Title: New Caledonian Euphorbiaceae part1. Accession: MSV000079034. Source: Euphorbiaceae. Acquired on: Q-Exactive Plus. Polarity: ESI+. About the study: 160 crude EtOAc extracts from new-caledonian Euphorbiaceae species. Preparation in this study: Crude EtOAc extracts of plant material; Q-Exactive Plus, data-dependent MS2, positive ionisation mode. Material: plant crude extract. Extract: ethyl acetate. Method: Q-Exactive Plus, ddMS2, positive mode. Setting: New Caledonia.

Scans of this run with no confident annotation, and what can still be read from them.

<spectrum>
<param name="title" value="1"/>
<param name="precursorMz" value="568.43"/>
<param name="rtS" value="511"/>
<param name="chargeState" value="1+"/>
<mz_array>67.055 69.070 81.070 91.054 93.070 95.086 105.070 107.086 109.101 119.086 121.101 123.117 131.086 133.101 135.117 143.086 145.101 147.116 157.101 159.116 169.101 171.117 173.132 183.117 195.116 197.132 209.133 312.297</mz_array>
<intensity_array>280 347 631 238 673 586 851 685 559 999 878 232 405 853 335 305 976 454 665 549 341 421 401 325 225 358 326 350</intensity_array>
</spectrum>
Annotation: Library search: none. Formula: undetermined. Small ions: 173.132 C13H17+, 171.117 C13H15+, 169.101 C13H13+, 159.116 C12H15+, 157.101 C12H13+, 147.116 C11H15+, 145.101 C11H13+, 143.086 C11H11+, 135.117 C10H15+, 133.101 C10H13+, 131.086 C10H11+, 123.117 C9H15+, 121.101 C9H13+, 119.086 C9H11+, 109.101 C8H13+, 107.086 C8H11+, 105.070 C8H9+, 95.086 C7H11+, 93.070 C7H9+, 91.054 C7H7+, 81.070 C6H9+, 69.070 C5H9+, 67.055 C5H7+.

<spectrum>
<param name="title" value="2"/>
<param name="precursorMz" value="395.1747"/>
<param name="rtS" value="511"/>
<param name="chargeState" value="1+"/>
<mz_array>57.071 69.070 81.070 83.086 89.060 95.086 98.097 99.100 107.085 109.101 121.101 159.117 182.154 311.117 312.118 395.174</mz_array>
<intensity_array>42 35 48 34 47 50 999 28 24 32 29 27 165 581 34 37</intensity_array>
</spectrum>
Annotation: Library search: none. Formula: undetermined. Small ions: 98.097 C6H12N+.

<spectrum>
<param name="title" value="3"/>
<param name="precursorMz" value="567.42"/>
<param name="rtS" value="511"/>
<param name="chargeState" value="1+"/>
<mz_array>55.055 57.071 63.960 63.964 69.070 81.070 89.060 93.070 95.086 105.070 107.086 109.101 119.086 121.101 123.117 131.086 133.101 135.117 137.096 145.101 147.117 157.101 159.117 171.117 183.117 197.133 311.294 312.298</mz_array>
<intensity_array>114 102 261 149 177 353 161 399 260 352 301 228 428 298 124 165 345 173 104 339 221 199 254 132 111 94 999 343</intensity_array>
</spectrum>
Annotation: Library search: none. Formula: undetermined. Small ions: 171.117 C13H15+, 159.117 C12H15+, 157.101 C12H13+, 147.117 C11H15+, 145.101 C11H13+, 137.096 C9H13O+, 135.117 C10H15+, 133.101 C10H13+, 131.086 C10H11+, 123.117 C9H15+, 121.101 C9H13+, 119.086 C9H11+, 109.101 C8H13+, 107.086 C8H11+, 105.070 C8H9+, 95.086 C7H11+, 93.070 C7H9+, 89.060 C4H9O2+, 81.070 C6H9+, 69.070 C5H9+, 57.071 C4H9+, 55.055 C4H7+.

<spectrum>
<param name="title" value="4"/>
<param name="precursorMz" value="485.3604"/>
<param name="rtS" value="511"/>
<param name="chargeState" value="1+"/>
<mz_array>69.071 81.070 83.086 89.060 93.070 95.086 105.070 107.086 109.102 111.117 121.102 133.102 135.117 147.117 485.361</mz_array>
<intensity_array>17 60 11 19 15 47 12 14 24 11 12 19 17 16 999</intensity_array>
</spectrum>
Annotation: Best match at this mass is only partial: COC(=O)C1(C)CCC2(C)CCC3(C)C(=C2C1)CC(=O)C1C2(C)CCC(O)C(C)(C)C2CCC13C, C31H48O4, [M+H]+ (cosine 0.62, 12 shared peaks). Formula: undetermined. Small ions: 147.117 C11H15+, 135.117 C10H15+, 133.102 C10H13+, 121.102 C9H13+, 111.117 C8H15+, 109.102 C8H13+, 107.086 C8H11+, 105.070 C8H9+, 95.086 C7H11+, 93.070 C7H9+, 89.060 C4H9O2+, 83.086 C6H11+, 81.070 C6H9+, 69.071 C5H9+.

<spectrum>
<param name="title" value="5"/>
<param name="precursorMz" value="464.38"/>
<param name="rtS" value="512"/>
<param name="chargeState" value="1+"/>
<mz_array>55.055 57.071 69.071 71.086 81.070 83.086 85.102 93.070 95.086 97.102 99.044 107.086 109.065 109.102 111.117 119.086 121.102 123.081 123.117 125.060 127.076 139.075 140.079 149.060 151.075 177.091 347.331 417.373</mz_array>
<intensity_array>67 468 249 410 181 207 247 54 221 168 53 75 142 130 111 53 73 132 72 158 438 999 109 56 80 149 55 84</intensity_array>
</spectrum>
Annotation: Best ion formula, uncertain: C29H51O4+. The selected precursor is its M+1 isotope peak.

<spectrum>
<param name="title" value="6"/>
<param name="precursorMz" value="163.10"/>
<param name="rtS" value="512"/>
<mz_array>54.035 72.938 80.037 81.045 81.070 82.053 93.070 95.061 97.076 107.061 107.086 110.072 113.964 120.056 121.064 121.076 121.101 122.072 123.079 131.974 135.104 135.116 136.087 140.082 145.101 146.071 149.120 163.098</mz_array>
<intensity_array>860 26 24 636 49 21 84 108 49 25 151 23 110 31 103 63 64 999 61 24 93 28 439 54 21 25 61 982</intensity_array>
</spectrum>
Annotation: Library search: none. Formula: undetermined. Small ions: 122.072 C6H8N3+, 121.101 C9H13+, 107.086 C8H11+, 95.061 C5H7N2+, 93.070 C7H9+, 81.045 C4H5N2+, 54.035 C3H4N+.

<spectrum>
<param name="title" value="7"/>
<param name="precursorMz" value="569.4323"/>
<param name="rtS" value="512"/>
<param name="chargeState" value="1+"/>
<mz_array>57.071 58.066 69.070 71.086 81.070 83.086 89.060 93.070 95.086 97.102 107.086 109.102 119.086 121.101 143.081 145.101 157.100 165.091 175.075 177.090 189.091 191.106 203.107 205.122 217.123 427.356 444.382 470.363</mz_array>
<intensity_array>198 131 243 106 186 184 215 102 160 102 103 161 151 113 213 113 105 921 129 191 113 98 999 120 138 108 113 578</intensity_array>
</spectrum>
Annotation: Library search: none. Formula: undetermined. Small ions: 145.101 C11H13+, 143.081 C6H11N2O2+, 121.101 C9H13+, 119.086 C9H11+, 109.102 C8H13+, 107.086 C8H11+, 97.102 C7H13+, 95.086 C7H11+, 93.070 C7H9+, 89.060 C4H9O2+, 83.086 C6H11+, 81.070 C6H9+, 71.086 C5H11+, 69.070 C5H9+, 58.066 C3H8N+, 57.071 C4H9+.

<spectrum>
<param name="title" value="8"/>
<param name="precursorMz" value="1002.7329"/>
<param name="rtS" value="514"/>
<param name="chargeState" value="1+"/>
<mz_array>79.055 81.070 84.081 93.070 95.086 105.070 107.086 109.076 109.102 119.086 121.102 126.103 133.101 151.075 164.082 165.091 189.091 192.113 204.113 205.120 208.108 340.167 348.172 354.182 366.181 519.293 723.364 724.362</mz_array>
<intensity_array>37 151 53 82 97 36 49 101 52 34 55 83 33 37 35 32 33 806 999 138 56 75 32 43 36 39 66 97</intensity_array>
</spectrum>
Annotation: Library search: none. Formula: undetermined. Small ions: 121.102 C9H13+, 109.102 C8H13+, 109.076 C6H9N2+, 95.086 C7H11+, 93.070 C7H9+, 84.081 C5H10N+, 81.070 C6H9+.
